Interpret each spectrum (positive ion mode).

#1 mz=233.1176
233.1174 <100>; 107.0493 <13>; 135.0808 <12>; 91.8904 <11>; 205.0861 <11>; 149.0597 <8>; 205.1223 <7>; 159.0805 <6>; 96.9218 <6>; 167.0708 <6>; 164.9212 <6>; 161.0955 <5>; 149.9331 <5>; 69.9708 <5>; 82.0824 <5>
Ion formula probably C14H17O3+. RT = 217 s.
Annotated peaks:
- 107.0493 C7H7O+ (loss of C7H10O2)
- 135.0808 C9H11O+ (loss of C5H6O2)
- 149.0597 C9H9O2+ (loss of C5H8O)
- 159.0805 C11H11O+ (loss of C3H6O2)
- 161.0955 C11H13O+ (loss of C3H4O2)
- 167.0708 C9H11O3+ (loss of C5H6)
- 205.0861 C12H13O3+ (loss of C2H4)
- 205.1223 C13H17O2+ (loss of CO)
- 233.1174 C14H17O3+ precursor

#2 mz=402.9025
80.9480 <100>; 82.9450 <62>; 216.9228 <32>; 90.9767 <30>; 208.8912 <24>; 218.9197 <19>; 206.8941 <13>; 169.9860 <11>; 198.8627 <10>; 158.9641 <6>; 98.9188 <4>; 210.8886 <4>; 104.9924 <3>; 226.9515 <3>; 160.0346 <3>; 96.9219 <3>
Reads as inorganic or metal-containing ion. RT = 14 s

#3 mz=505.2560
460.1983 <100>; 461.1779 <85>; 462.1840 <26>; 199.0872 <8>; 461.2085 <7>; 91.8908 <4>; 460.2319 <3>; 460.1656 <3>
Ion formula probably C27H33N6O4+. Much of the strong signal is not assigned to this ion. RT = 219 s

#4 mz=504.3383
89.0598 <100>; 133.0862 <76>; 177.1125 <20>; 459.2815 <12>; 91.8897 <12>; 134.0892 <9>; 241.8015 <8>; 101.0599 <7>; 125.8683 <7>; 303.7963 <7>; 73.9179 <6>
Tentatively CCOCCOCCOCCOCCOCCOCCOCCOCCOCCOCCO (C22H46O11, [M+NH4]+). RT = 154 s.
Annotated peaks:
- 89.0598 C4H9O2+
- 101.0599 C5H9O2+
- 133.0862 C6H13O3+
- 177.1125 C8H17O4+
- 459.2815 C20H43O11+ (loss of C2H7N)
Candidates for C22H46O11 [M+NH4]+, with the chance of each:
- 61% CCOCCOCCOCCOCCOCCOCCOCCOCCOCCOCCO
- 3% OCCOCCOCCOCCOCCCCOCCOCCOCCOCCOCCO
- 36% not listed

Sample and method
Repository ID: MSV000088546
